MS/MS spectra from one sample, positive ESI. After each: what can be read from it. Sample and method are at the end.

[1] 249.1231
# w (<10%)
232.0925 188.0683 187.1091 186.0919 [C12H12NO+] 184.0740 174.0903 [C11H12NO+] 173.0799 167.0719 159.1004 155.0675 154.0654 [C11H8N+] 145.0855 142.0673 131.0721 129.0695 [C10H9+] 120.0792 117.0657 [C4H9N2O2+] 109.0641 [C7H9O+]
# m (10-30%)
214.0853 [C13H12NO2+] 183.0684 [C12H9NO+•] 170.0961 [C12H12N+] 169.0834 160.0758 [C10H10NO+] 157.0872 156.0809 [C11H10N+] 143.0734 [C10H9N+•] 132.0793 130.0637
# s (30-70%)
196.0760 [C13H10NO+] 172.0762 [C11H10NO+] 168.0806 [C12H10N+] 158.0958 [C11H12N+]
# vs (>70%)
144.0807 [C10H10N+]
What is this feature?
Likely formula C13H16N2O3 ([M+H]+, ion C13H17N2O3+). (p = 0.82). RT = 1.2 min.
Structure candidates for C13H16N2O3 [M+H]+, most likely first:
2-amino-3-[2-(2-hydroxyethyl)-1H-indol-3-yl]propanoic acid, NC(Cc1c(CCO)[nH]c2ccccc12)C(=O)O, p=26%
NC(CC12COCC1Nc1ccccc12)C(=O)O, p=6%
NC(CC12CCOC1Nc1ccccc12)C(=O)O, p=4%
NC(CC12OCCC1Nc1ccccc12)C(=O)O, p=4%
not listed, p=60%

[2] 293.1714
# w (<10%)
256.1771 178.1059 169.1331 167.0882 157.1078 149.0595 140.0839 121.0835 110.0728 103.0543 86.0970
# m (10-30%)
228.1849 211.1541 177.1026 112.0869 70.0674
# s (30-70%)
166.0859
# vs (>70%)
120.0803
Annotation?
Fragments with one fitting formula: 169.1331 C9H17N2O+, 157.1078 C6H13N4O+, 120.0803 C8H10N+, 112.0869 C5H10N3+. Often a marker: 120.0803 (phenylalanine immonium); isomers are possible. No formula scored well. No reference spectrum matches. RT = 1.4 min

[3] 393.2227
# w (<10%)
339.1874 314.2012 310.1807 230.1373 221.1254 217.1248 182.1129 180.0975 166.0856 [C9H12NO2+] 151.1048 136.0760 [C8H10NO+] 132.1002 131.0019 113.0706 [C5H9N2O+]
# m (10-30%)
357.2050 237.1226 198.1135 141.0638
# s (30-70%)
309.1814 [C16H25N2O4+] 216.1234 [C10H18NO4+] 150.0918 [C9H12NO+]
# vs (>70%)
120.0807 [C8H10N+]
What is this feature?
Likely formula C17H32N2O8 ([M+H]+, ion C17H33N2O8+). Class: Carboxylic acids and derivatives. A better scan would help confirm this. (p = 0.91). RT = 1.4 min

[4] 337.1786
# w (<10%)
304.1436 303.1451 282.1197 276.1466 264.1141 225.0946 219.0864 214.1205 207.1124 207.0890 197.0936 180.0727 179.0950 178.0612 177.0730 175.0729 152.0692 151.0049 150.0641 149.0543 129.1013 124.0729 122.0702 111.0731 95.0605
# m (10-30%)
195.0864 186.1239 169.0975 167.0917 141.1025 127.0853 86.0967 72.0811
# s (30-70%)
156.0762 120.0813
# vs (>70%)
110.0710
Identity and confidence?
Fragments with one fitting formula: 141.1025 C7H13N2O+, 120.0813 C8H10N+, 110.0710 C5H8N3+, 95.0605 C5H7N2+, 86.0967 C5H12N+, 72.0811 C4H10N+. Often a marker: 120.0813 (phenylalanine immonium), 110.0710 (histidine immonium), 86.0967 (leucine or isoleucine immonium); isomers are possible. No formula scored well. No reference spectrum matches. RT = 2.8 min

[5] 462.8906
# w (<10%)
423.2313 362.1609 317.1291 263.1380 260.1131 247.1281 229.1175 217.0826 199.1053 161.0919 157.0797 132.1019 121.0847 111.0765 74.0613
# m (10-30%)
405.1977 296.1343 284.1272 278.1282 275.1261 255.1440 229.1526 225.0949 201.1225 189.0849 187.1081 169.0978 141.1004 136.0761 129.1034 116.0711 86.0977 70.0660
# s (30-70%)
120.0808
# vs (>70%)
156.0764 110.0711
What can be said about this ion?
Fragments with one fitting formula: 161.0919 C6H13N2O3+, 156.0764 C6H10N3O2+, 136.0761 C8H10NO+, 132.1019 C6H14NO2+, 120.0808 C8H10N+, 116.0711 C5H10NO2+, 110.0711 C5H8N3+. Often a marker: 120.0808 (phenylalanine immonium), 110.0711 (histidine immonium); isomers are possible. No formula scored well. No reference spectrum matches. RT = 2.8 min

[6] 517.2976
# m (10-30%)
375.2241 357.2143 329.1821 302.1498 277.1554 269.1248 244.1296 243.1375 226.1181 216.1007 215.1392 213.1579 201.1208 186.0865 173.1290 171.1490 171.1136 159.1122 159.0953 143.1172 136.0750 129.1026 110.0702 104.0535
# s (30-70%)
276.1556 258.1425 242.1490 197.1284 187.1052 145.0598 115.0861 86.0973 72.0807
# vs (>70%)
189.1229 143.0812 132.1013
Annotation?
Fragments with one fitting formula: 171.1490 C9H19N2O+, 143.0812 C6H11N2O2+, 129.1026 C6H13N2O+, 115.0861 C5H11N2O+, 72.0807 C4H10N+. No formula scored well. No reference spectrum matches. RT = 2.8 min

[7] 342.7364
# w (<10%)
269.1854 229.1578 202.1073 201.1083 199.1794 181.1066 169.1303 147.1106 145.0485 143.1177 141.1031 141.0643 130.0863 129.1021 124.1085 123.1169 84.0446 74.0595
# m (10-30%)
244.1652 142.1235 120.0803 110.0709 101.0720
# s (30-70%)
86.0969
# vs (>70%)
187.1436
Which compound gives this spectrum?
Fragments with one fitting formula: 129.1021 C6H13N2O+, 123.1169 C9H15+, 120.0803 C8H10N+, 110.0709 C5H8N3+, 86.0969 C5H12N+. Often a marker: 86.0969 (leucine or isoleucine immonium); isomers are possible. No formula scored well. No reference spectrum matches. RT = 2.9 min

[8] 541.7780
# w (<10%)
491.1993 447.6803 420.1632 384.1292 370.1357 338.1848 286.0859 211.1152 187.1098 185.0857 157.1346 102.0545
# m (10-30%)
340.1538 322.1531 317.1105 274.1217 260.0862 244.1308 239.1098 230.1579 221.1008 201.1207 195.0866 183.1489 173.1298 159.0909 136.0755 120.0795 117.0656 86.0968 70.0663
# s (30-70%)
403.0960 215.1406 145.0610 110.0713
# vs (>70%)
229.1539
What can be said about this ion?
Fragments with one fitting formula: 159.0909 C10H11N2+, 145.0610 C5H9N2O3+, 136.0755 C8H10NO+, 117.0656 C4H9N2O2+, 110.0713 C5H8N3+, 102.0545 C4H8NO2+, 86.0968 C5H12N+. Often a marker: 136.0755 (tyrosine immonium), 110.0713 (histidine immonium), 86.0968 (leucine or isoleucine immonium); isomers are possible. No formula scored well. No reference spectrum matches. RT = 3.1 min

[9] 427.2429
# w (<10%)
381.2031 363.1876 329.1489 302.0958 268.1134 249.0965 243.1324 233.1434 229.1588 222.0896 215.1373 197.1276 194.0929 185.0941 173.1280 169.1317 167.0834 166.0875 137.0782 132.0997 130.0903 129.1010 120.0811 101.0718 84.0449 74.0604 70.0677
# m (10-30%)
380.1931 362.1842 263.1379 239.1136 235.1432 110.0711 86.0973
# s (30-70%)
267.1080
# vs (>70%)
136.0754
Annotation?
Fragments with one fitting formula: 136.0754 C8H10NO+, 120.0811 C8H10N+, 110.0711 C5H8N3+, 84.0449 C4H6NO+. Often a marker: 136.0754 (tyrosine immonium), 110.0711 (histidine immonium); isomers are possible. No formula scored well. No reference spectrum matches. RT = 3.3 min

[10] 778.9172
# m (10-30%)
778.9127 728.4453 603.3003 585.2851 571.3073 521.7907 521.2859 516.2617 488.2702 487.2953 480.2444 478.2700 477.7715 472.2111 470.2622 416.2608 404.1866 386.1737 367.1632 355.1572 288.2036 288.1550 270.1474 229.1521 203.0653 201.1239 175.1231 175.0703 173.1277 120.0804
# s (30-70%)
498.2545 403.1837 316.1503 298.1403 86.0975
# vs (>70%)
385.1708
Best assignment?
Fragments with one fitting formula: 120.0804 C8H10N+. No formula scored well. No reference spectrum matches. RT = 3.7 min

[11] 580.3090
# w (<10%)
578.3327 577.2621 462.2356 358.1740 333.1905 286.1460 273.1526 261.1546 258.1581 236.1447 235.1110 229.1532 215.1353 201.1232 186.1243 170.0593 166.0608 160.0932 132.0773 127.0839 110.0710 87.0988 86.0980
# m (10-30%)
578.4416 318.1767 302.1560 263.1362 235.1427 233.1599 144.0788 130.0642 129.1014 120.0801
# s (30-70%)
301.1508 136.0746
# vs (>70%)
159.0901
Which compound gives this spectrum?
Fragments with one fitting formula: 120.0801 C8H10N+, 110.0710 C5H8N3+. Often a marker: 120.0801 (phenylalanine immonium); isomers are possible. No formula scored well. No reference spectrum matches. RT = 4.0 min

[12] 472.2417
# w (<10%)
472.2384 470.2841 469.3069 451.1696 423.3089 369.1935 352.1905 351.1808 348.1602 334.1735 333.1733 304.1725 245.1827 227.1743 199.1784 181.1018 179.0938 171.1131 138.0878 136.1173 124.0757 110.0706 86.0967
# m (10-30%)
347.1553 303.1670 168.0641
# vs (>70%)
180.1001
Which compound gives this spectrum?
Fragments with one fitting formula: 124.0757 C7H10NO+, 110.0706 C5H8N3+. No formula scored well. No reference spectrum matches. RT = 4.1 min

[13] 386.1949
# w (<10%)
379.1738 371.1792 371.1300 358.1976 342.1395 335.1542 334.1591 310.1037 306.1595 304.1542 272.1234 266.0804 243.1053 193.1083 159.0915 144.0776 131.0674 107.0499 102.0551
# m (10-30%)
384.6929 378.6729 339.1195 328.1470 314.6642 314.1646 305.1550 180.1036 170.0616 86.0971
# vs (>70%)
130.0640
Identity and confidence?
Fragments with one fitting formula: 159.0915 C10H11N2+, 102.0551 C4H8NO2+. No formula scored well. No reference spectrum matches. RT = 4.2 min

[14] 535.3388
# w (<10%)
482.3055 481.3034 463.2851 337.2469 [C19H33N2O3+] 318.2308 307.2396 253.1590 [C18H21O+] 235.1477 [C18H19+] 225.1629 [C17H21+] 211.1477 [C16H19+] 199.1486 [C15H19+] 197.1293 159.1145 155.0881 148.0799 135.1161 [C10H15+] 126.0240 120.0819 102.0577 95.0866
# m (10-30%)
535.3408 [C29H47N2O7+ (precursor)] 518.3375 500.3163 499.3169 [C29H43N2O5+] 371.2599 [C27H33N+•] 354.2519 336.2393 317.2258 243.1369 [C16H19O2+] 227.1430 [C16H19O+] 129.0664 [C5H9N2O2+]
# s (30-70%)
517.3264 [C29H45N2O6+] 130.0495 [C5H8NO3+]
# vs (>70%)
353.2479 [C24H33O2+] 335.2367 147.0771 [C5H11N2O3+]
Identity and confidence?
Likely formula C29H46N2O7 ([M+H]+, ion C29H47N2O7+). (p = 0.87). RT = 4.3 min

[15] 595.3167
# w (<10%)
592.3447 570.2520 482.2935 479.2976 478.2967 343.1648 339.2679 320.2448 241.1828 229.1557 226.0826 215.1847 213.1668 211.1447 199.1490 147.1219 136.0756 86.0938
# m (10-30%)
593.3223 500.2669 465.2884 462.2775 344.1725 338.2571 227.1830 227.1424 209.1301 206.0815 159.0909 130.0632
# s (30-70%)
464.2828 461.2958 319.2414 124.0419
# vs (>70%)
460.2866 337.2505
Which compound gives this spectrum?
Fragments with one fitting formula: 159.0909 C10H11N2+, 136.0756 C8H10NO+. Often a marker: 159.0909 (tryptophan immonium); isomers are possible. No formula scored well. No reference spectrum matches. RT = 4.3 min

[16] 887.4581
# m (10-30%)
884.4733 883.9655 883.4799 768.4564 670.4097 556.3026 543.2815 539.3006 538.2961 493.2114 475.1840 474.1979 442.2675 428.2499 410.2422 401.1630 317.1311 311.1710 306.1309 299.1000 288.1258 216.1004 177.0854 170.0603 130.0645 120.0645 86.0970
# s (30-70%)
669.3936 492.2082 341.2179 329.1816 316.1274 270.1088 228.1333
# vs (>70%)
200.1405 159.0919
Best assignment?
Fragments with one fitting formula: 159.0919 C10H11N2+, 130.0645 C9H8N+. Often a marker: 159.0919 (tryptophan immonium), 130.0645 (indole methylene); isomers are possible. No formula scored well. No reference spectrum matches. RT = 4.6 min

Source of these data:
Sample origin: Mus musculus
Mass spectrometer: impact
Study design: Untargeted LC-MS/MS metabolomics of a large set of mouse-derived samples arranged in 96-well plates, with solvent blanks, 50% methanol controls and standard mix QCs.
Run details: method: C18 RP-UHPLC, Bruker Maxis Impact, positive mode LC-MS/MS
Keywords: GNPS, Metabolomics, mus musculus
